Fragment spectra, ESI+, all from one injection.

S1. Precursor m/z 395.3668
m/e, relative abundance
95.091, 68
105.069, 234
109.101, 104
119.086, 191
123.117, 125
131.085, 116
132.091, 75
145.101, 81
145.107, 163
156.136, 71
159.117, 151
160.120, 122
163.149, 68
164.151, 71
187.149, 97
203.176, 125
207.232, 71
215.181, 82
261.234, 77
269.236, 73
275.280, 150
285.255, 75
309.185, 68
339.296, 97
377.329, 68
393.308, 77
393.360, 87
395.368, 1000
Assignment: Tentative composition C29H47+. A better scan would help confirm this. Observed at 8.0 min.

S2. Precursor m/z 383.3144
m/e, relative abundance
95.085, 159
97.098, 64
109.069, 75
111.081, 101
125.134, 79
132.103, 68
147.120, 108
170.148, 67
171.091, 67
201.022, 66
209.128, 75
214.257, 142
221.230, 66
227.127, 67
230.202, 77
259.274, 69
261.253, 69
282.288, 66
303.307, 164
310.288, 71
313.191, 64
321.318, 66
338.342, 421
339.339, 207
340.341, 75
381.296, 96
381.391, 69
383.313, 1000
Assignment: Low-mass fragments fit 132.103 C6H14NO2+, 125.134 C9H17+. No confident formula. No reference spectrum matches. Observed at 8.0 min.

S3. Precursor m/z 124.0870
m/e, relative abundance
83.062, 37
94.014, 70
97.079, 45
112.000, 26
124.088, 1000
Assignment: Tentative composition C6H10N3+. Observed at 8.0 min.

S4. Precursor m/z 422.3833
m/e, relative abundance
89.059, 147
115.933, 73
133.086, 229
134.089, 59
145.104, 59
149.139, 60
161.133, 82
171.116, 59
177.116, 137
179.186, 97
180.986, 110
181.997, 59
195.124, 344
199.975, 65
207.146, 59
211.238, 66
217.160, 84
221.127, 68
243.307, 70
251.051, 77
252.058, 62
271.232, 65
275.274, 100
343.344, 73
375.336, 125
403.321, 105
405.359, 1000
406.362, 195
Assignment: Tentative composition C23H52NO5+. Estimated probability 0.69. Observed at 7.8 min.
Fragment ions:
- m/z 161.133 C12H17+
- m/z 195.124 C8H19O5+
- m/z 275.274 C20H35+ (C3H17NO5 lost)
- m/z 405.359 C23H49O5+ (NH3 lost)
Candidates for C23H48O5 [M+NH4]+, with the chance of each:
- 2-[2-[2-(2-pentadecoxyethoxy)ethoxy]ethoxy]ethanol, CCCCCCCCCCCCCCCOCCOCCOCCOCCO 0.38
- other 0.62

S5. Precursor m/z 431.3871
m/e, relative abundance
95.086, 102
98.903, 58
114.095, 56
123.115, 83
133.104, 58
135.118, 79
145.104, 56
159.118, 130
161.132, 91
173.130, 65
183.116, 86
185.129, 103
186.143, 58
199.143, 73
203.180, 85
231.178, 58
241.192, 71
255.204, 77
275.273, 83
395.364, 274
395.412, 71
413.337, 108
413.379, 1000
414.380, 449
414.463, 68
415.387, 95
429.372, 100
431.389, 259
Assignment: Tentative composition C29H51O2+. Estimated probability 0.81. Observed at 8.0 min.
Fragment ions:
- m/z 95.086 C7H11+
- m/z 135.118 C10H15+
- m/z 159.118 C12H15+
- m/z 161.132 C12H17+
- m/z 183.116 C14H15+
- m/z 203.180 C15H23+
- m/z 275.273 C20H35+ (C9H16O2 lost)
- m/z 395.364 C29H47+ (2 H2O lost)
- m/z 413.379 C29H49O+ (H2O lost)
- m/z 431.389 precursor

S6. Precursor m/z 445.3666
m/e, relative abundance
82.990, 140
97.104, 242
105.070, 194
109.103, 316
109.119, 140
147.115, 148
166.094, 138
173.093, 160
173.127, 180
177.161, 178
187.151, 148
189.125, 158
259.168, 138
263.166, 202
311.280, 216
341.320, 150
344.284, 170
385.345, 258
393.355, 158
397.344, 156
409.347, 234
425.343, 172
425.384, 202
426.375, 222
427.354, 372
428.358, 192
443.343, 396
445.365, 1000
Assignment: Tentative composition C29H49O3+. A better scan would help confirm this. Observed at 8.0 min.

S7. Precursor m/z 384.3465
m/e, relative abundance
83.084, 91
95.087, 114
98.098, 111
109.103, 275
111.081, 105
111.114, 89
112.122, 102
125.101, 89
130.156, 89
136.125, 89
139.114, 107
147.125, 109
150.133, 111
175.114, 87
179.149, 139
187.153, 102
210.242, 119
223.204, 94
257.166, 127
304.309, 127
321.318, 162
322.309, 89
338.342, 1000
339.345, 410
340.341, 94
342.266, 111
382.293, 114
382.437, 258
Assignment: Tentative composition C23H46NO3+. Estimated probability 0.81. Observed at 7.9 min.
Fragment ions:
- m/z 95.087 C7H11+
- m/z 98.098 C6H12N+
- m/z 109.103 C8H13+
- m/z 111.081 C7H11O+
- m/z 223.204 C15H27O+ (C8H19NO2 lost)
- m/z 321.318 C22H41O+ (CH5NO2 lost)
- m/z 322.309 C21H40NO+ (C2H6O2 lost)
- m/z 338.342 C22H44NO+ (CH2O2 lost)

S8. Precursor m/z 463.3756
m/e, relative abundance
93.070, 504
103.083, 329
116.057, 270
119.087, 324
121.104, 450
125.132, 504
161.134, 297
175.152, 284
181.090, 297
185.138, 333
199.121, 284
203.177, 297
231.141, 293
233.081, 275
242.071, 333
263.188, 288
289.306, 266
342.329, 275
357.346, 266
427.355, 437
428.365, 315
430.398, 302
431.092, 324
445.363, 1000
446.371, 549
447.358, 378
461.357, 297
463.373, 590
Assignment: Precursor loses H2O to 445.363, 2 H2O to 427.355. Low-mass fragments fit 125.132 C9H17+. Candidate ion formulas, none certain: C24H51N2O6+, score 0.18. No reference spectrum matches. Observed at 8.0 min.

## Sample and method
Species: Homo sapiens
Instrument: maXis (Bruker Daltonics maXis series)
Preparation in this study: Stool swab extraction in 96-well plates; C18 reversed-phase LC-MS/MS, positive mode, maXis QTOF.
This injection: material: human stool
Title: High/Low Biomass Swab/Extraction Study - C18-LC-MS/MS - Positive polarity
Keywords: HighBiomass, LowBiomass
MassIVE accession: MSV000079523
